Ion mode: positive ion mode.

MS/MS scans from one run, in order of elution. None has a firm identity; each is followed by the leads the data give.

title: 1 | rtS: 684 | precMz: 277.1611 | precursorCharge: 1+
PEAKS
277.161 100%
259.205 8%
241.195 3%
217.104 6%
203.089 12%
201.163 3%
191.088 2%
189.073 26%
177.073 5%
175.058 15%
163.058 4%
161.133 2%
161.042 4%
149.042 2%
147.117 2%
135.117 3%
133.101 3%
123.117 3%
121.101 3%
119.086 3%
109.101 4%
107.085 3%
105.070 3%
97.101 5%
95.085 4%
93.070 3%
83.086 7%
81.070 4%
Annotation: Best ion formula, uncertain: C17H25OS+. A better scan would help confirm this.
Fragment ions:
  81.070 = C6H9+
  83.086 = C6H11+
  93.070 = C7H9+
  95.085 = C7H11+
  97.101 = C7H13+
  105.070 = C8H9+
  107.085 = C8H11+
  109.101 = C8H13+
  119.086 = C9H11+
  121.101 = C9H13+
  123.117 = C9H15+
  133.101 = C10H13+
  135.117 = C10H15+
  147.117 = C11H15+
  149.042 = C9H9S+
  161.042 = C10H9S+
  161.133 = C12H17+
  163.058 = C10H11S+
  175.058 = C11H11S+
  177.073 = C11H13S+
  189.073 = C12H13S+
  191.088 = C12H15S+
  201.163 = C15H21+
  203.089 = C13H15S+
  217.104 = C14H17S+
  277.161 = precursor

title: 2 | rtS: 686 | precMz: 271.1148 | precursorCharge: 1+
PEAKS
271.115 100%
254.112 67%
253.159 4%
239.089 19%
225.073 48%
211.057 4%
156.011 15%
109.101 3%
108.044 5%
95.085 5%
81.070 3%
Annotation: Precursor loses CH4O to 239.089, C2H6O to 225.073. Formula candidates: C17H19OS+ (71% of fragment height). Assuming C17H19OS+: assigned ions: 239.089 C16H15S+, 225.073 C15H13S+, 211.057 C14H11S+, 109.101 C8H13+, 95.085 C7H11+, 81.070 C6H9+. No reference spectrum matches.

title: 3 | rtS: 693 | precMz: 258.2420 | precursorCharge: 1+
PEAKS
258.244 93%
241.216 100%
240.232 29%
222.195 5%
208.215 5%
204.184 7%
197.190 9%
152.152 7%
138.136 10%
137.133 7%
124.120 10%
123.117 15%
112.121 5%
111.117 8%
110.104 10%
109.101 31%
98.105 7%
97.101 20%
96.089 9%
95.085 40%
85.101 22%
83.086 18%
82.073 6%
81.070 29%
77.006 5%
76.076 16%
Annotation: Tentatively NAE 13:0, CCCCCCCCCCCCC(=O)NCCO or a related isomer (C15H31NO2, [M+H]+).
Possible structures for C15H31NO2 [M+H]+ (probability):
  NAE 13:0, CCCCCCCCCCCCC(=O)NCCO 0.40
  2-aminoethyl tridecanoate, CCCCCCCCCCCCC(=O)OCCN 0.14
  none of these 0.46
Fragment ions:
  76.076 = C3H10NO+
  81.070 = C6H9+
  83.086 = C6H11+
  85.101 = C6H13+
  95.085 = C7H11+
  97.101 = C7H13+
  109.101 = C8H13+
  111.117 = C8H15+
  123.117 = C9H15+
  137.133 = C10H17+
  197.190 = C13H25O+
  240.232 = C15H30NO+
  241.216 = C15H29O2+
  258.244 = precursor

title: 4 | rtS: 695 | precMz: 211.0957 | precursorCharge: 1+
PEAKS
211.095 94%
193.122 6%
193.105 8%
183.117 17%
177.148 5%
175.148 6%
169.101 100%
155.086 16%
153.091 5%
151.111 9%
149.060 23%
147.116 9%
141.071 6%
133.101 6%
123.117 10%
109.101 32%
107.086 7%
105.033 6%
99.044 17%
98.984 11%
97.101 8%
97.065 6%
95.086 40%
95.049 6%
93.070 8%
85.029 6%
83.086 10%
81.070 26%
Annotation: Low-mass fragments fit 133.101 C10H13+, 123.117 C9H15+, 109.101 C8H13+, 107.086 C8H11+, 97.101 C7H13+, 97.065 C6H9O+, 95.086 C7H11+, 93.070 C7H9+, 85.029 C4H5O2+, 83.086 C6H11+, 81.070 C6H9+. Formula: undetermined. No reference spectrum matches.

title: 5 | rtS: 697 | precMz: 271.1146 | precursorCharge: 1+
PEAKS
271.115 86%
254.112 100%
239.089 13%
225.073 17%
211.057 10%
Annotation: Precursor loses CH4O to 239.089, C2H6O to 225.073. Formula candidates: C17H19OS+ (89% of fragment height); C11H20NaO6+ (78% of fragment height). Assuming C17H19OS+: assigned ions: 239.089 C16H15S+, 225.073 C15H13S+, 211.057 C14H11S+. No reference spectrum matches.

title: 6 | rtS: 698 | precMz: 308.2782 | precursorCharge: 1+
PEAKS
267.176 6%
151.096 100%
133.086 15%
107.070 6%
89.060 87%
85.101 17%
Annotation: Tentatively 2-[2-(2-decoxyethoxy)ethoxy]ethanol, CCCCCCCCCCOCCOCCOCCO or a related isomer (C16H34O4, [M+NH4]+).
Possible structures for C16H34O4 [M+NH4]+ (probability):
  2-[2-(2-decoxyethoxy)ethoxy]ethanol, CCCCCCCCCCOCCOCCOCCO 0.56
  2-[2-[2-(8-methylnonoxy)ethoxy]ethoxy]ethanol, CC(C)CCCCCCCOCCOCCOCCO 0.11
  none of these 0.33
Fragment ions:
  85.101 = C6H13+
  107.070 = C4H11O3+
  151.096 = C6H15O4+

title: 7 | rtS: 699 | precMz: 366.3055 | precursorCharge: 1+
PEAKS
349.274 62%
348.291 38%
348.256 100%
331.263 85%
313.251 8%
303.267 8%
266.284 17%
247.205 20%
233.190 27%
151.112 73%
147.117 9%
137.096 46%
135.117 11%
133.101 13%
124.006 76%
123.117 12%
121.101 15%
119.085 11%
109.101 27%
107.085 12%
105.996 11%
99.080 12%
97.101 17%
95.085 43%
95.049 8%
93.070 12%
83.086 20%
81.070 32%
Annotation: Low-mass fragments fit 147.117 C11H15+, 135.117 C10H15+, 133.101 C10H13+, 123.117 C9H15+, 121.101 C9H13+, 119.085 C9H11+, 109.101 C8H13+, 107.085 C8H11+, 97.101 C7H13+, 95.085 C7H11+, 93.070 C7H9+, 83.086 C6H11+, 81.070 C6H9+. Formula: undetermined. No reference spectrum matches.

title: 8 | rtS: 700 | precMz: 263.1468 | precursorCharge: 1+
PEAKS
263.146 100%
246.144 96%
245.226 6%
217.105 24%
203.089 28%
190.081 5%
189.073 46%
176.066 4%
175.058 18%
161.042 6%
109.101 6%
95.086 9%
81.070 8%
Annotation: Likely formula C16H22OS ([M+H]+, ion C16H23OS+).
Fragment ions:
  81.070 = C6H9+
  95.086 = C7H11+
  109.101 = C8H13+
  161.042 = C10H9S+
  175.058 = C11H11S+
  189.073 = C12H13S+
  203.089 = C13H15S+
  217.105 = C14H17S+
  246.144 = C16H22S+•
  263.146 = precursor

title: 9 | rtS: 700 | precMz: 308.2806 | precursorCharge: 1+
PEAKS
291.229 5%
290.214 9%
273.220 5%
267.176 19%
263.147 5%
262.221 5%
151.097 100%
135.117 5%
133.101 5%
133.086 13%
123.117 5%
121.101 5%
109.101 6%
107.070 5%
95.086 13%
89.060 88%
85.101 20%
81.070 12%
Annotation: Tentatively 2-[2-(2-decoxyethoxy)ethoxy]ethanol, CCCCCCCCCCOCCOCCOCCO or a related isomer (C16H34O4, [M+NH4]+).
Possible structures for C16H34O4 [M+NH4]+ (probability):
  2-[2-(2-decoxyethoxy)ethoxy]ethanol, CCCCCCCCCCOCCOCCOCCO 0.52
  2-[2-[2-(8-methylnonoxy)ethoxy]ethoxy]ethanol, CC(C)CCCCCCCOCCOCCOCCO 0.11
  none of these 0.37
Fragment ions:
  81.070 = C6H9+
  85.101 = C6H13+
  95.086 = C7H11+
  107.070 = C4H11O3+
  109.101 = C8H13+
  121.101 = C9H13+
  123.117 = C9H15+
  133.101 = C10H13+
  135.117 = C10H15+
  151.097 = C6H15O4+

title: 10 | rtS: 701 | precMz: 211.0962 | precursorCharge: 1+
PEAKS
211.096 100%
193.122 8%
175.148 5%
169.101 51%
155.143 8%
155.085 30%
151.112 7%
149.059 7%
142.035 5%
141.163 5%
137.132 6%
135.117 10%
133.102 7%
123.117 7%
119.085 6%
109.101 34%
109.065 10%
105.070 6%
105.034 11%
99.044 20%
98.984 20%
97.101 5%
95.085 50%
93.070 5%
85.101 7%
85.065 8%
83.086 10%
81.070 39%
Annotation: Best ion formula, uncertain: C11H15O4+. This spectrum alone may not be enough to confirm it.
Fragment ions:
  81.070 = C6H9+
  83.086 = C6H11+
  85.065 = C5H9O+
  93.070 = C7H9+
  95.085 = C7H11+
  97.101 = C7H13+
  99.044 = C5H7O2+
  105.034 = C7H5O+
  105.070 = C8H9+
  109.065 = C7H9O+
  109.101 = C8H13+
  119.085 = C9H11+
  123.117 = C9H15+
  133.102 = C10H13+
  149.059 = C9H9O2+
  211.096 = precursor

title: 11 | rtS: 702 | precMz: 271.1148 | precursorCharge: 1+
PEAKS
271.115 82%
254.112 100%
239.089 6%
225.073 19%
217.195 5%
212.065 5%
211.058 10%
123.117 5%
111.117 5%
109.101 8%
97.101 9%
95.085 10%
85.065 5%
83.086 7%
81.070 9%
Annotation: Precursor loses C2H6O to 225.073. Formula candidates: C17H19OS+ (93% of fragment height). Assuming C17H19OS+: peaks explained: 239.089 C16H15S+, 225.073 C15H13S+, 211.058 C14H11S+, 123.117 C9H15+, 109.101 C8H13+, 97.101 C7H13+, 95.085 C7H11+, 85.065 C5H9O+, 83.086 C6H11+, 81.070 C6H9+. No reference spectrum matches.

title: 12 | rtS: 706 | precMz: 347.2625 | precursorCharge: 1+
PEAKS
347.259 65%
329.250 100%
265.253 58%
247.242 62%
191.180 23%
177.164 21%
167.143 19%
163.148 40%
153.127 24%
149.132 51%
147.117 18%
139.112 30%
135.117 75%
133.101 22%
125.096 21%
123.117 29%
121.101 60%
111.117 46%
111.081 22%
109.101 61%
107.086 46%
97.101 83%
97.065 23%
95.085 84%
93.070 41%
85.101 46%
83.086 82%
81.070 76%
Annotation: Low-mass fragments fit 147.117 C11H15+, 135.117 C10H15+, 133.101 C10H13+, 123.117 C9H15+, 121.101 C9H13+, 111.117 C8H15+, 109.101 C8H13+, 107.086 C8H11+, 97.101 C7H13+, 95.085 C7H11+, 93.070 C7H9+, 85.101 C6H13+, 83.086 C6H11+, 81.070 C6H9+. Formula candidates: C19H39O3S+ (100% of fragment height). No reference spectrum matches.

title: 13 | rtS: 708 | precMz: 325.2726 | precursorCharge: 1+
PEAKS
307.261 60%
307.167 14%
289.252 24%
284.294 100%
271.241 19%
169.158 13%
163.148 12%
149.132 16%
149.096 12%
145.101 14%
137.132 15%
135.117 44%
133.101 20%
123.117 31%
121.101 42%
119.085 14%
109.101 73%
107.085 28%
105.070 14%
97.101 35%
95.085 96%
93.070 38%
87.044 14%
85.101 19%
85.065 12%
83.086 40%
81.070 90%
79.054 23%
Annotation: Ion formula C20H37O3+; adduct and structure open.
Fragment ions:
  79.054 = C6H7+
  81.070 = C6H9+
  83.086 = C6H11+
  85.065 = C5H9O+
  85.101 = C6H13+
  87.044 = C4H7O2+
  93.070 = C7H9+
  95.085 = C7H11+
  97.101 = C7H13+
  105.070 = C8H9+
  107.085 = C8H11+
  109.101 = C8H13+
  119.085 = C9H11+
  121.101 = C9H13+
  123.117 = C9H15+
  133.101 = C10H13+
  135.117 = C10H15+
  137.132 = C10H17+
  145.101 = C11H13+
  149.096 = C10H13O+
  149.132 = C11H17+
  163.148 = C12H19+
  169.158 = C11H21O+
  271.241 = C20H31+
  289.252 = C20H33O+
  307.261 = C20H35O2+

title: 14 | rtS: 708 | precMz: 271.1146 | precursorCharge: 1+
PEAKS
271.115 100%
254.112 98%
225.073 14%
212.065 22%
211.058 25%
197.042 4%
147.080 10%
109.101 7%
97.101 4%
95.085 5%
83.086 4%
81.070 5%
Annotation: Precursor loses C2H6O to 225.073. Formula candidates: C17H19OS+ (93% of fragment height). Assuming C17H19OS+: assigned ions: 225.073 C15H13S+, 211.058 C14H11S+, 197.042 C13H9S+, 147.080 C10H11O+, 109.101 C8H13+, 97.101 C7H13+, 95.085 C7H11+, 83.086 C6H11+, 81.070 C6H9+. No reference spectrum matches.

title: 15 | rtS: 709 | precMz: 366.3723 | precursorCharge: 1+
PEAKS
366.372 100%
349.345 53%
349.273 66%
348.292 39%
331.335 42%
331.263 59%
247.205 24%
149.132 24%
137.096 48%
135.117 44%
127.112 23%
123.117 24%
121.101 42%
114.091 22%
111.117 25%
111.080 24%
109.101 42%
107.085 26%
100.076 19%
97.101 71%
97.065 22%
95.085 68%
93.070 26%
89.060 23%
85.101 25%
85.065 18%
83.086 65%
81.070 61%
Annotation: A weak lead: FA 24:1 amide, C24H47NO, [M+H]+.
Fragment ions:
  81.070 = C6H9+
  83.086 = C6H11+
  85.065 = C5H9O+
  85.101 = C6H13+
  93.070 = C7H9+
  95.085 = C7H11+
  97.065 = C6H9O+
  97.101 = C7H13+
  100.076 = C5H10NO+
  107.085 = C8H11+
  109.101 = C8H13+
  111.080 = C7H11O+
  111.117 = C8H15+
  114.091 = C6H12NO+
  121.101 = C9H13+
  123.117 = C9H15+
  127.112 = C8H15O+
  135.117 = C10H15+
  137.096 = C9H13O+
  149.132 = C11H17+
  331.335 = C24H43+
  349.345 = C24H45O+
  366.372 = precursor

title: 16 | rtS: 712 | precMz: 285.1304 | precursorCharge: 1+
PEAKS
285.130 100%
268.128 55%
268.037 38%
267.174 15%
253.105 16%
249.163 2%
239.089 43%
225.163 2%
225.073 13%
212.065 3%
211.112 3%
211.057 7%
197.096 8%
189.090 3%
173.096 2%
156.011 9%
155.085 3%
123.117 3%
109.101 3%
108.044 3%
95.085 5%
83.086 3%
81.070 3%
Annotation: Best ion formula, uncertain: C18H21OS+.
Fragment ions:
  81.070 = C6H9+
  83.086 = C6H11+
  95.085 = C7H11+
  109.101 = C8H13+
  123.117 = C9H15+
  155.085 = C12H11+
  173.096 = C12H13O+
  197.096 = C14H13O+
  211.057 = C14H11S+
  211.112 = C15H15O+
  225.073 = C15H13S+
  225.163 = C17H21+
  239.089 = C16H15S+
  253.105 = C17H17S+
  268.128 = C18H20S+•
  285.130 = precursor

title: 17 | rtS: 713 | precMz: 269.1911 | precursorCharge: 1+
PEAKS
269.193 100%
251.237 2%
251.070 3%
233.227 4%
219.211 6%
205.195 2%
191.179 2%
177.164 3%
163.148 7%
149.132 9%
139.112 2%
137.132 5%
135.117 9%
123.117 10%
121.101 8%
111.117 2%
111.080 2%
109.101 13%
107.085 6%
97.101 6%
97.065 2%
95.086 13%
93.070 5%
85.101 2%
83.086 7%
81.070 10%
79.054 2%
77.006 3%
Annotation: Formula candidates: C19H25O+ (84% of fragment height). Assuming C19H25O+: main product ions: 177.164 C13H21+, 163.148 C12H19+, 149.132 C11H17+, 139.112 C9H15O+, 137.132 C10H17+, 135.117 C10H15+, 123.117 C9H15+, 121.101 C9H13+, 111.117 C8H15+, 111.080 C7H11O+, 109.101 C8H13+, 107.085 C8H11+, 97.101 C7H13+, 97.065 C6H9O+, 95.086 C7H11+, 93.070 C7H9+, 85.101 C6H13+, 83.086 C6H11+, 81.070 C6H9+, 79.054 C6H7+. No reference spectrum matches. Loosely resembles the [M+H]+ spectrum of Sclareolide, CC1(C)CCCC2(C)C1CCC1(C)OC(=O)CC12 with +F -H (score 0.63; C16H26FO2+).

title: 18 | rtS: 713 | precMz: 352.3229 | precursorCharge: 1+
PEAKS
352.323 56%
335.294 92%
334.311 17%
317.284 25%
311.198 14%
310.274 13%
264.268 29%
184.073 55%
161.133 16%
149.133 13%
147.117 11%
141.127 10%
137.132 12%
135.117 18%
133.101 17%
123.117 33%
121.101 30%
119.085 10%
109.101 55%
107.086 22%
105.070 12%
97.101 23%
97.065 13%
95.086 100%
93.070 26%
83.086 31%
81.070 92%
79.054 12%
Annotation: Precursor loses H2O to 334.311. Formula candidates: C22H42NO2+ (90% of fragment height). The first would be C22H41NO2 as [M+H]+. Assuming C22H42NO2+: fragments: 335.294 C22H39O2+, 334.311 C22H40NO+, 317.284 C22H37O+, 310.274 C19H36NO2+, 264.268 C18H34N+, 161.133 C12H17+, 149.133 C11H17+, 147.117 C11H15+, 141.127 C9H17O+, 137.132 C10H17+, 135.117 C10H15+, 133.101 C10H13+, 123.117 C9H15+, 121.101 C9H13+, 119.085 C9H11+, 109.101 C8H13+, 107.086 C8H11+, 105.070 C8H9+, 97.101 C7H13+, 97.065 C6H9O+, 95.086 C7H11+, 93.070 C7H9+, 83.086 C6H11+, 81.070 C6H9+, 79.054 C6H7+. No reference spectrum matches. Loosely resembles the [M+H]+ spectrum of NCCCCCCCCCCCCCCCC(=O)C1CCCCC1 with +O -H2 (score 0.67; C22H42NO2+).

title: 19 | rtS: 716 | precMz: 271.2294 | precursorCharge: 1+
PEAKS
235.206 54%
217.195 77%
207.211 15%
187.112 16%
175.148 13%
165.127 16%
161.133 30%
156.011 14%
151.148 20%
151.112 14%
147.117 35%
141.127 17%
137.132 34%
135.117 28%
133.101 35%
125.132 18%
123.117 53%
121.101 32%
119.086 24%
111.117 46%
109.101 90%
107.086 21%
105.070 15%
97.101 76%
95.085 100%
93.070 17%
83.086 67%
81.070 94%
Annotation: Formula: undetermined. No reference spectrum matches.
